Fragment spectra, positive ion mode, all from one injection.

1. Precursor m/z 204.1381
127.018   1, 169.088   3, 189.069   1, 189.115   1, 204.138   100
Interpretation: Tentative composition C13H18NO+. It comes off at 18.4 min.

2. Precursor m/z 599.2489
79.054   5 C6H7+, 83.085   6 C6H11+, 97.101   20 C7H13+, 107.085   8 C8H11+, 125.096   33 C8H13O+, 135.080   7 C9H11O+, 171.101   7 C9H15O3+, 189.111   7 C9H17O4+, 202.123   18 C13H16NO+, 203.126   7, 404.195   9, 458.228   5, 476.220   8, 477.230   20 C32H31NO3+•, 486.226   19 C30H32NO5+, 506.231   26 C31H30N4O3+•, 509.253   8 C31H33N4O3+, 511.268   9 C31H35N4O3+, 521.218   8 C31H29N4O4+, 526.222   17 C32H32NO6+, 527.263   9 C31H35N4O4+, 537.250   100 C32H33N4O4+, 539.180   17 C31H27N2O7+, 550.220   8, 553.207   7 C31H29N4O6+, 555.259   74 C32H35N4O5+, 571.255   15 C32H35N4O6+, 599.247   88 precursor
Interpretation: Ion C33H35N4O7+, likely [M+H]+ of C33H34N4O7; structure open. A better scan would help confirm this. It comes off at 18.4 min.

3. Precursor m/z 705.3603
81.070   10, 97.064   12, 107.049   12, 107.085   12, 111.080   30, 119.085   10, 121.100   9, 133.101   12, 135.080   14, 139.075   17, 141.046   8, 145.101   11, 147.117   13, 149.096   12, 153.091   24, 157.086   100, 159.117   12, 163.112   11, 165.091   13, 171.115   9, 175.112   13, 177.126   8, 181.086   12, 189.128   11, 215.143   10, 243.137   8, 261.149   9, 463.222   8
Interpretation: Small ions: 165.091 C10H13O2+, 163.112 C11H15O+, 159.117 C12H15+, 157.086 C8H13O3+, 153.091 C9H13O2+, 149.096 C10H13O+, 147.117 C11H15+, 145.101 C11H13+, 139.075 C8H11O2+, 135.080 C9H11O+, 133.101 C10H13+, 121.100 C9H13+, 119.085 C9H11+, 111.080 C7H11O+, 107.085 C8H11+, 107.049 C7H7O+, 97.064 C6H9O+, 81.070 C6H9+. It comes off at 18.4 min.

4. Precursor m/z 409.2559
199.058   100 C7H12NaO5+, 201.073   19 C7H14NaO5+, 409.256   88 precursor
Interpretation: Tentative composition C21H38NaO6+. Another ion of the same compound would help confirm this. It comes off at 18.4 min.

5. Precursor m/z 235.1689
57.070   2 C4H9+, 179.107   22 C11H15O2+, 235.169   100 precursor
Interpretation: Ion C15H23O2+, likely [M+H]+ of C15H22O2; structure open. A better scan would help confirm this. It comes off at 18.5 min.
Possible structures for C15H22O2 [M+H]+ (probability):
  butyl 4-tert-butylbenzoate, CCCCOC(=O)c1ccc(C(C)(C)C)cc1: 12%
  CCc1ccc(C(=O)OC(CC)C(C)C)cc1: 6%
  something else: 82%

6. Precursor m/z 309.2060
85.027   10, 87.042   2, 109.100   2, 115.039   38 C5H7O3+, 119.084   3, 121.063   2, 121.099   4, 133.101   7 C10H13+, 137.058   3, 147.115   2, 157.099   3, 161.095   6 C11H13O+, 165.054   19 C9H9O3+, 165.089   4, 175.111   12 C12H15O+, 179.106   6 C11H15O2+, 193.122   19 C12H17O2+, 203.106   8, 221.117   100 C13H17O3+, 225.127   2, 235.149   2, 249.164   3, 249.186   3, 253.143   30 C14H21O4+, 263.181   2, 267.175   2, 277.182   2, 281.192   2
Interpretation: Ion C18H29O4+, likely [M+H]+ of C18H28O4; structure open. It comes off at 18.5 min.

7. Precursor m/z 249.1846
57.069   2, 119.085   2, 137.059   7 C8H9O2+, 161.132   2, 175.111   2, 189.127   3, 190.087   3, 193.122   82 C12H17O2+ from *c1cc(C(C)=O)cc(C(C)(C)C)c1O, 204.101   2, 206.109   2, 207.117   5, 207.137   2, 221.133   8, 229.066   2, 231.138   2, 234.104   4, 234.139   3, 249.184   100 precursor
Interpretation: Likely 3',5'-Bis(tert-butyl)-4'-hydroxyacetophenone, CC(=O)c1cc(C(C)(C)C)c(O)c(C(C)(C)C)c1 (C16H24O2, [M+H]+). It comes off at 18.5 min.
Possible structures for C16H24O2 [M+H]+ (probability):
  3',5'-Bis(tert-butyl)-4'-hydroxyacetophenone, CC(=O)c1cc(C(C)(C)C)c(O)c(C(C)(C)C)c1: 78%
  1-(3,5-dibutyl-4-hydroxyphenyl)ethanone, CCCCc1cc(C(C)=O)cc(CCCC)c1O: 4%
  something else: 18%

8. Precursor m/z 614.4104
59.049   2, 73.065   100 C4H9O+, 85.065   3, 87.044   20 C4H7O2+, 123.081   2, 145.086   92 C7H13O3+, 494.258   3, 525.247   8, 534.258   4, 538.250   6, 570.276   14
Interpretation: Ion C29H60NO12+, likely [M+NH4]+ of C29H56O12; structure open. It comes off at 18.6 min.

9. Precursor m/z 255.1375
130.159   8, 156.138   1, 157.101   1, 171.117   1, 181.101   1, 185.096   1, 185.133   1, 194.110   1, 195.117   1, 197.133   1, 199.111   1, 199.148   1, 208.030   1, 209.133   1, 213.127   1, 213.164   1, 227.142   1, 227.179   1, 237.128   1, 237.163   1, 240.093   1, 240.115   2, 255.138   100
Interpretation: The ion is C17H19O2+. It comes off at 18.6 min.

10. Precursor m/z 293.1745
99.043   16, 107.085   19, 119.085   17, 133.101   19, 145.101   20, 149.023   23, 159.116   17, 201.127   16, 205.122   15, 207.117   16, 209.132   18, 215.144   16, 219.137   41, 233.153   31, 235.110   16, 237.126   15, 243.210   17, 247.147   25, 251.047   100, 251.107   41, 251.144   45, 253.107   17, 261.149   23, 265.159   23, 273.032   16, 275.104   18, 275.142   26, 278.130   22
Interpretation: Tentative composition C17H25O4+. A better scan would help confirm this. It comes off at 18.7 min.

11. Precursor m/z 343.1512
109.100   1 C8H13+, 123.079   1, 145.100   1 C11H13+, 147.116   1 C11H15+, 149.095   1, 157.100   1 C12H13+, 159.079   1, 159.115   2, 163.036   1 C7H8NaO3+, 164.043   1, 169.100   1, 171.116   1 C13H15+, 187.111   1 C13H15O+, 190.058   1, 195.115   1, 199.146   1, 201.126   1 C14H17O+, 201.163   1 C15H21+, 202.095   1 C11H15NaO2+•, 213.127   1 C15H17O+, 225.162   1, 237.162   1, 269.152   1 C18H21O2+, 283.129   2 C16H20NaO3+, 283.167   1, 283.201   1, 325.214   1, 343.149   100 precursor
Interpretation: Tentative composition C18H24NaO5+. It comes off at 18.7 min.

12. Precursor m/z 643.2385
104.107   8 C5H14NO+, 297.123   13 C17H17N2O3+, 439.212   10 C27H27N4O2+, 440.219   11, 469.186   32 C27H25N4O4+, 470.192   21 C24H28N3O7+, 483.202   44, 484.208   39, 485.213   11, 495.239   12, 510.181   28 C33H24N3O3+, 511.237   53, 512.239   31 C30H32N4O4+•, 513.243   7, 521.217   43, 522.222   27 C28H32N3O7+, 527.191   14 C29H27N4O6+, 539.228   35, 540.232   14, 541.206   14 C30H29N4O6+, 544.231   10 C32H34NO7+, 555.222   20 C31H31N4O6+, 556.230   100, 557.233   34, 565.207   20 C32H29N4O6+, 566.211   10, 583.218   27 C32H31N4O7+, 584.221   12
Interpretation: Ion C34H35N4O9+, likely [M+H]+ of C34H34N4O9; structure open. It comes off at 18.7 min.

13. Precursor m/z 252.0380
131.073   5, 158.096   26 C11H12N+, 159.100   2, 173.120   100 C12H15N+•, 174.123   10, 252.038   82 precursor
Interpretation: Ion C12H15BrN+, likely [M+H]+ of C12H14BrN; structure open. A better scan would help confirm this. It comes off at 18.8 min.
Possible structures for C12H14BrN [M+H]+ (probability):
  6-bromo-2,2,4-trimethyl-1H-quinoline, CC1=CC(C)(C)Nc2ccc(Br)cc21: 25%
  7-bromo-2,2,4-trimethyl-1H-quinoline, CC1=CC(C)(C)Nc2cc(Br)ccc21: 9%
  8-bromo-2,2,4-trimethyl-1H-quinoline, CC1=CC(C)(C)Nc2c(Br)cccc21: 6%
  something else: 60%

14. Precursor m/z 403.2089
93.069   3 C7H9+, 95.085   5 C7H11+, 107.084   4 C8H11+, 109.101   4 C8H13+, 123.080   3 C8H11O+, 133.101   2 C10H13+, 135.080   3 C9H11O+, 147.081   2 C10H11O+, 147.116   4 C11H15+, 149.096   2 C10H13O+, 163.112   3 C11H15O+, 171.116   2 C13H15+, 178.038   2, 215.105   2 C14H15O2+, 233.078   2 C11H14NaO4+, 235.145   2, 266.014   2, 290.326   2, 331.208   3, 403.207   100 precursor
Interpretation: Tentative composition C21H32NaO6+. It comes off at 19.0 min.

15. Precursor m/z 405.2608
95.085   2, 109.101   1, 121.101   1, 149.133   1, 157.101   1, 161.096   1, 173.096   1, 261.144   3, 263.251   1, 279.156   43 C14H24NaO4+, 301.177   6 C17H26NaO3+, 387.250   11 C22H36NaO4+, 405.261   100 precursor
Interpretation: [M+Na]+ of C22H38O5; a weak lead is misoprostol, CCCCC(C)(O)CC=CC1C(O)CC(=O)C1CCCCCCC(=O)OC or something close to it. It comes off at 19.1 min.

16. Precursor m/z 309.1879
179.052   34 C10H11OS+, 195.084   3, 197.063   4, 253.125   100 C14H21O2S+, 259.240   3, 309.188   8 precursor
Interpretation: Tentative composition C18H29O2S+. It comes off at 19.2 min.

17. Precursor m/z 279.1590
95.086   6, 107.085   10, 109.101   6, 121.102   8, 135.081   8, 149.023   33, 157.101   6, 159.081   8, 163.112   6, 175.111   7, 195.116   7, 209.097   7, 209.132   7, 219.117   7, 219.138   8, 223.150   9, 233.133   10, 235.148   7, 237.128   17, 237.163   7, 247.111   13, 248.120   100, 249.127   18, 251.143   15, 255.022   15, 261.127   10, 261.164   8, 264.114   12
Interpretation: The ion is C16H23O4+. A better scan would help confirm this. It comes off at 19.2 min.

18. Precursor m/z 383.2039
109.101   1 C8H13+, 119.084   1, 121.065   1, 133.100   1, 147.116   1, 149.070   1, 161.094   2 C9H14NaO+, 169.917   1, 172.852   1, 189.091   1, 198.038   1, 207.062   4 C9H12NaO4+, 209.131   1, 211.057   2 C8H12NaO5+, 211.148   1, 225.072   1 C9H14NaO5+, 249.124   1, 261.909   1, 267.120   18 C12H20NaO5+, 271.075   2, 281.136   14 C13H22NaO5+, 323.198   1, 324.323   3, 327.142   33 C14H24NaO7+, 351.230   2, 365.207   2, 365.246   2, 383.203   100 precursor
Interpretation: Tentatively Tributyl citrate, CCCCOC(=O)CC(O)(CC(=O)OCCCC)C(=O)OCCCC (C18H32O7, [M+Na]+). Class: Carboxylic acids and derivatives. It comes off at 19.2 min.
Possible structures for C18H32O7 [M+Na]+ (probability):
  Tributyl citrate, CCCCOC(=O)CC(O)(CC(=O)OCCCC)C(=O)OCCCC: 65%
  tris(2-methylpropyl) 2-hydroxypropane-1,2,3-tricarboxylate, CC(C)COC(=O)CC(O)(CC(=O)OCC(C)C)C(=O)OCC(C)C: 18%
  something else: 17%

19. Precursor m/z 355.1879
56.073   2, 74.107   1, 79.082   1, 95.086   3 C7H11+, 109.101   2 C8H13+, 119.085   2 C9H11+, 121.101   2 C9H13+, 133.100   2 C10H13+, 136.850   1, 145.101   2 C11H13+, 154.836   1, 161.096   2 C11H13O+, 164.019   1, 169.100   1 C13H13+, 173.095   2 C12H13O+, 185.096   2 C13H13O+, 195.117   1 C15H15+, 197.132   1 C15H17+, 201.167   1, 203.108   2, 225.128   2 C16H17O+, 247.094   2 C12H16NaO4+, 257.153   1 C17H21O2+, 285.008   1, 295.168   4 C20H23O2+, 337.181   2, 337.218   2, 355.187   100 precursor
Interpretation: Tentative composition C20H28NaO4+. It comes off at 19.3 min.

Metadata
Source given for the study: environmental samples
MS platform: Q Exactive
Preparation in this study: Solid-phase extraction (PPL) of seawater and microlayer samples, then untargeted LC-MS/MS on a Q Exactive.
Sample metadata: material: dissolved organic matter; extract: solid-phase extraction (PPL); setting: seaspray mesocosm
Project: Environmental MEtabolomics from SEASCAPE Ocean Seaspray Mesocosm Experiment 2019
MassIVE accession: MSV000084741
